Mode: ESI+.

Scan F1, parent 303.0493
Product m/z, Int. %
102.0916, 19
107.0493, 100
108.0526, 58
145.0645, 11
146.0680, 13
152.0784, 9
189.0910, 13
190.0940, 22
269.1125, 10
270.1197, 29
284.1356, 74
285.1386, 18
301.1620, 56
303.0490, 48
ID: Low-mass fragments fit 145.0645 C10H9O+, 107.0493 C7H7O+, 102.0916 C5H12NO+. Formula: undetermined. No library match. RT 85 s.

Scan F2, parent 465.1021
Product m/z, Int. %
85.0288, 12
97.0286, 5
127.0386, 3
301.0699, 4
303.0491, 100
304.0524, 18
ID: The ion is C21H21O12+. RT 88 s.

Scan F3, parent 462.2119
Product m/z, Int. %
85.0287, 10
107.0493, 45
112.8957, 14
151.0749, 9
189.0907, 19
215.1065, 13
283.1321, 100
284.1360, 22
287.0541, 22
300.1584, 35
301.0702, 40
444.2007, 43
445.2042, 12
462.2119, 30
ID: The ion is C24H32NO8+. RT 89 s.

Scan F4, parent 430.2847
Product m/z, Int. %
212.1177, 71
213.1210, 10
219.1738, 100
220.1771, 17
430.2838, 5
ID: Tentative composition C28H36N3O+. RT 90 s.
Fragment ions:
- m/z 430.2838 C28H36N3O+ (precursor)
- m/z 219.1738 C15H23O+
- m/z 212.1177 C13H14N3+
Possible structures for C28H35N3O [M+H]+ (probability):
- 0.13 CC(C)(C)c1cc(CNC(=Nc2ccccc2)Nc2ccccc2)cc(C(C)(C)C)c1O (in silico)
- 0.87 something else

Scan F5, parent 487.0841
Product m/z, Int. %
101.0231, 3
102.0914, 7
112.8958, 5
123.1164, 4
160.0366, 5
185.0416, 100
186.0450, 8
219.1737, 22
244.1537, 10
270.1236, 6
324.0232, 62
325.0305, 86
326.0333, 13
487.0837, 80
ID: The ion is C21H20NaO12+. This ion alone may not settle the call. RT 90 s.

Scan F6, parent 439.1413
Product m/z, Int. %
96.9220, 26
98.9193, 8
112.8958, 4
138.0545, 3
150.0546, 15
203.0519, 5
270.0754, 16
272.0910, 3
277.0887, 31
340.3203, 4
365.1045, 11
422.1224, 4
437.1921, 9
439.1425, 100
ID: C15H28NaO13+; most likely C15H28O13 as [M+Na]+. No structure assigned. RT 90 s.

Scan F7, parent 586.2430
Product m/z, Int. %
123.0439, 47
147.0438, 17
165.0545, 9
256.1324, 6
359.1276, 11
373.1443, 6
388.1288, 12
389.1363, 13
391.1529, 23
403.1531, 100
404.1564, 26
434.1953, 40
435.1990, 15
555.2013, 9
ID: C34H36NO8+; most likely C34H35NO8 as [M+H]+. No structure assigned. RT 90 s.

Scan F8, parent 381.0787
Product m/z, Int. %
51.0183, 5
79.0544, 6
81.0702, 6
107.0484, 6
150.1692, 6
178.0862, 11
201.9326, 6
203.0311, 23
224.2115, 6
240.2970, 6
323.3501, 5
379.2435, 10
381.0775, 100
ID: Tentative composition C15H18NaO10+. This scan alone may not settle the call. RT 91 s.

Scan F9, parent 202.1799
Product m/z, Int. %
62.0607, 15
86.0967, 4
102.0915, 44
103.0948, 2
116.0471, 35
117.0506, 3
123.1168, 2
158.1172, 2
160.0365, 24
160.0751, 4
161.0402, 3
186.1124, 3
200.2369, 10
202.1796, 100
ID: Likely 4-Hydroxy-1-(2-hydroxyethyl)-2,2,6,6-tetramethylpiperidine, CC1(C)CC(O)CC(C)(C)N1CCO or a close isomer (C11H23NO2, [M+H]+). RT 91 s.

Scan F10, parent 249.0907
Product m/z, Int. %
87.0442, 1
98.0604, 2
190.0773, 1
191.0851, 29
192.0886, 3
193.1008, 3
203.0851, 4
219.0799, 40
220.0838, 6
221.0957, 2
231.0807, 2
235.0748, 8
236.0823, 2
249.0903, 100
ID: Tentative composition C17H13O2+. RT 92 s.
Fragment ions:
- m/z 249.0903 C17H13O2+ (precursor)
- m/z 235.0748 C16H11O2+
- m/z 221.0957 C16H13O+
- m/z 219.0799 C16H11O+
- m/z 203.0851 C16H11+
- m/z 193.1008 C15H13+
- m/z 191.0851 C15H11+

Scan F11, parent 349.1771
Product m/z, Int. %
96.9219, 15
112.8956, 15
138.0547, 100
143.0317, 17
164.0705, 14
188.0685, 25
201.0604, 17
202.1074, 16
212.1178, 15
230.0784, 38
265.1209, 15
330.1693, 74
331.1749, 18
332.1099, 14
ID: Low-mass fragments fit 138.0547 C7H8NO2+. Formula: undetermined. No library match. RT 92 s.

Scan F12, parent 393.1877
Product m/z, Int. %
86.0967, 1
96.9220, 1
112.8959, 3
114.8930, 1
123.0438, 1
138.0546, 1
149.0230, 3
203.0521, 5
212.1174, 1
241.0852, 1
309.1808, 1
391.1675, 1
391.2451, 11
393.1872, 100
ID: Low-mass fragments fit 149.0230 C8H5O3+, 123.0438 C7H7O2+, 86.0967 C5H12N+. Often a marker: 149.0230 (phthalate); isomers are possible. Formula: undetermined. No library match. RT 92 s.

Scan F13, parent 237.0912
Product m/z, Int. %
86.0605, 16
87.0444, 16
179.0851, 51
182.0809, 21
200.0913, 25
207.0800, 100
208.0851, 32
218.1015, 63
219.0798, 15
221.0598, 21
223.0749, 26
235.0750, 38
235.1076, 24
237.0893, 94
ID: Precursor loses CH2O to 207.0800. Low-mass fragments fit 87.0444 C4H7O2+, 86.0605 C4H8NO+. Formula: undetermined. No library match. RT 93 s.

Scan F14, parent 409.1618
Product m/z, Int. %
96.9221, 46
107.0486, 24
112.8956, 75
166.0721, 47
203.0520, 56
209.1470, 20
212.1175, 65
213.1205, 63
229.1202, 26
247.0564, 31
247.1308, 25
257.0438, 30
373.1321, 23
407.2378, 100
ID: Tentative composition C22H26NaO6+. RT 94 s.

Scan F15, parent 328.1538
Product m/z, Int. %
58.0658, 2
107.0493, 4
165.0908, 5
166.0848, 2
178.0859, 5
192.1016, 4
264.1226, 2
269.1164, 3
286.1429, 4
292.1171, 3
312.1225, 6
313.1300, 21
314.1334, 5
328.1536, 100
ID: C19H22NO4+; most likely C19H21NO4 as [M+H]+. No structure assigned. RT 94 s.

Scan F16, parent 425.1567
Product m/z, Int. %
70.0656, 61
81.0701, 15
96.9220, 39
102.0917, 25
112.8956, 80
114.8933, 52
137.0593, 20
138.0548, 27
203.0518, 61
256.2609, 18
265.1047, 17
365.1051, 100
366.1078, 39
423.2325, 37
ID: Low-mass fragments fit 138.0548 C7H8NO2+, 102.0917 C5H12NO+, 81.0701 C6H9+, 70.0656 C4H8N+. Often a marker: 70.0656 (proline immonium); isomers are possible. Formula: undetermined. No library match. RT 94 s.

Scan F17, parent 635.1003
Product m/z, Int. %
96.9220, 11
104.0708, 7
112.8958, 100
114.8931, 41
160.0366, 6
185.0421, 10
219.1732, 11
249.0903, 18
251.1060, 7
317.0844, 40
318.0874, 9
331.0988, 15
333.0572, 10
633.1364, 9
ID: Low-mass fragments fit 104.0708 C4H10NO2+. Formula: undetermined. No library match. RT 95 s.

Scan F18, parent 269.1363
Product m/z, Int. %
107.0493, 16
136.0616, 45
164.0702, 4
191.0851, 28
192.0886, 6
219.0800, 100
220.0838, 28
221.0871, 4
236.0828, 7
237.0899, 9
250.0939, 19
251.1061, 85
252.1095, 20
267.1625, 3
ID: Probably not a sample metabolite as such: calcium adduct ion, CaC12H25N2S+. RT 95 s.

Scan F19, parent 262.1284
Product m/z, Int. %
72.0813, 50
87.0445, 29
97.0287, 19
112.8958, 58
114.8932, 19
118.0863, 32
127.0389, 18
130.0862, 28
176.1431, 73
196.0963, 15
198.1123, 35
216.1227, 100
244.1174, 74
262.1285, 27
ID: C11H20NO6+; most likely C11H19NO6 as [M+H]+. No structure assigned. Likely class: Carboxylic acids and derivatives. RT 95 s.
Fragment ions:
- m/z 262.1285 C11H20NO6+ (precursor)
- m/z 244.1174 C11H18NO5+
- m/z 216.1227 C10H18NO4+
- m/z 198.1123 C10H16NO3+
- m/z 196.0963 C10H14NO3+
- m/z 130.0862 C6H12NO2+
- m/z 127.0389 C6H7O3+
- m/z 118.0863 C5H12NO2+
- m/z 97.0287 C5H5O2+
- m/z 87.0445 C4H7O2+
- m/z 72.0813 C4H10N+

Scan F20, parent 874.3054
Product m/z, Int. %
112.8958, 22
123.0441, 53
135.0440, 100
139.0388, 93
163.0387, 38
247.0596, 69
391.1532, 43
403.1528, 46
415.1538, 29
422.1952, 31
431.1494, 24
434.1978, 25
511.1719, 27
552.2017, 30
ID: Low-mass fragments fit 139.0388 C7H7O3+, 123.0441 C7H7O2+. Formula: undetermined. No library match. RT 98 s.

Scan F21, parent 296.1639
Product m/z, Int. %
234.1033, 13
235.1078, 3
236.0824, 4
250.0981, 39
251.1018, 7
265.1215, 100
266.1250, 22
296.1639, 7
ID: The ion is C19H22NO2+. RT 98 s.

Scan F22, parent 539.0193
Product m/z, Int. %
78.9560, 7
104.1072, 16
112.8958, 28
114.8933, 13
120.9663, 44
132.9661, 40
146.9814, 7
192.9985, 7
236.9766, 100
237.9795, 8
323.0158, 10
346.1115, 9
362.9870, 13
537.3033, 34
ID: Likely inorganic or metal-containing ion. RT 98 s.

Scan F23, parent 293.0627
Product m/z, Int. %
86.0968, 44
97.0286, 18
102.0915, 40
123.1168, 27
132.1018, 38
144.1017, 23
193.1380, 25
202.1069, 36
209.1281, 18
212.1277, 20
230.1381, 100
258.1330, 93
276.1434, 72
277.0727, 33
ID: Low-mass fragments fit 144.1017 C7H14NO2+, 132.1018 C6H14NO2+, 97.0286 C5H5O2+, 86.0968 C5H12N+. Often a marker: 86.0968 (leucine or isoleucine immonium); isomers are possible. Formula: undetermined. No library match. RT 98 s.

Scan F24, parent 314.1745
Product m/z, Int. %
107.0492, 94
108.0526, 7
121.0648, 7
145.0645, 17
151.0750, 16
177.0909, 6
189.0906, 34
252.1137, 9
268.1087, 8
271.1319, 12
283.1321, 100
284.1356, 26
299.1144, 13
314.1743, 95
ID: The ion is C19H24NO3+. Likely class: Isoquinolines and derivatives. RT 99 s.
Fragment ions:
- m/z 314.1743 C19H24NO3+ (precursor)
- m/z 189.0906 C12H13O2+
- m/z 177.0909 C11H13O2+
- m/z 151.0750 C9H11O2+
- m/z 145.0645 C10H9O+
- m/z 121.0648 C8H9O+
- m/z 107.0492 C7H7O+

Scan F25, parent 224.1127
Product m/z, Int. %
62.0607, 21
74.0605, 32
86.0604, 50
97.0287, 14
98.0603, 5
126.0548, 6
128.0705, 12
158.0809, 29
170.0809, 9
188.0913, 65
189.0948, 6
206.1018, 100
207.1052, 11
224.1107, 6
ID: C8H18NO6+; most likely C8H17NO6 as [M+H]+. No structure assigned. Likely class: Organooxygen compounds. RT 99 s.
Fragment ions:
- m/z 224.1107 C8H18NO6+ (precursor)
- m/z 206.1018 C8H16NO5+
- m/z 188.0913 C8H14NO4+
- m/z 170.0809 C8H12NO3+
- m/z 158.0809 C7H12NO3+
- m/z 128.0705 C6H10NO2+
- m/z 126.0548 C6H8NO2+
- m/z 98.0603 C5H8NO+
- m/z 97.0287 C5H5O2+
- m/z 86.0604 C4H8NO+
- m/z 74.0605 C3H8NO+
- m/z 62.0607 C2H8NO+

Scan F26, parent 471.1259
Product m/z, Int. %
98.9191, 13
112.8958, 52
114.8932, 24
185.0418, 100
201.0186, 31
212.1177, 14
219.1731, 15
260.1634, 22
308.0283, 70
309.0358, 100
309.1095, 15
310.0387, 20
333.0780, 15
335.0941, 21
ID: C22H24NaO10+; most likely C22H24O10 as [M+Na]+. No structure assigned. RT 99 s.

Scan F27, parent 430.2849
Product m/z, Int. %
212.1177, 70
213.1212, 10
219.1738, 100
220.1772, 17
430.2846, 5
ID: Tentative composition C28H36N3O+. RT 100 s.
Fragment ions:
- m/z 430.2846 C28H36N3O+ (precursor)
- m/z 219.1738 C15H23O+
- m/z 212.1177 C13H14N3+
Possible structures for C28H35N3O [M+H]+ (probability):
- 0.13 CC(C)(C)c1cc(CNC(=Nc2ccccc2)Nc2ccccc2)cc(C(C)(C)C)c1O (in silico)
- 0.87 something else

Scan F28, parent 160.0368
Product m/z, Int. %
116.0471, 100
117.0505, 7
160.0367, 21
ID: C7H7NNaO2+; most likely C7H7NO2 as [M+Na]+. No structure assigned. RT 100 s.
Fragment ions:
- m/z 160.0367 C7H7NNaO2+ (precursor)
- m/z 116.0471 C6H7NNa+
Possible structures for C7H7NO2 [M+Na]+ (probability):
- 0.08 3-Methylpicolinic acid, Cc1cccnc1C(=O)O
- 0.05 6-methylpyridine-2-carboxylic acid, Cc1cccc(C(=O)O)n1
- 0.87 something else

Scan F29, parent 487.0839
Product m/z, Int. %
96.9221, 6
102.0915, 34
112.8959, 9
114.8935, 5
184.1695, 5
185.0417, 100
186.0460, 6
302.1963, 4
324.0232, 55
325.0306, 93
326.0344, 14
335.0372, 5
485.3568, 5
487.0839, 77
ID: Tentative composition C21H20NaO12+. This scan alone may not settle the call. RT 101 s.

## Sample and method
Organism: Nelumbo nucifera
Acquired on: Q Exactive
Study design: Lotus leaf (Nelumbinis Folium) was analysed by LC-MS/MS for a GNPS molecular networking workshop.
Method: Q Exactive
Material: leaf
Title: Workshop molecular network
Accession: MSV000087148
